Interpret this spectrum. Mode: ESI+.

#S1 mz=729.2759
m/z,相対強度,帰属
175.0396,30,
207.0656,39,
321.1196,42,
341.1101,262,
355.1272,657,C17H20N2NaO5+
372.1294,269,C16H22NO9+
373.1375,1000,C17H22N2NaO6+
379.1262,139,
380.1348,632,C18H22NO8+
381.1427,34,
-> Likely formula C36H42N4O11 ([M+Na]+, ion C36H42N4NaO11+). This ion alone may not settle the call. Observed at 3.2 min.

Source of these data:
Sample origin: Cucumis melo
Mass spectrometer: Q Exactive
Treatment: Pseudomonas 1606
Material: leaf 3
Dataset: bacterized plants
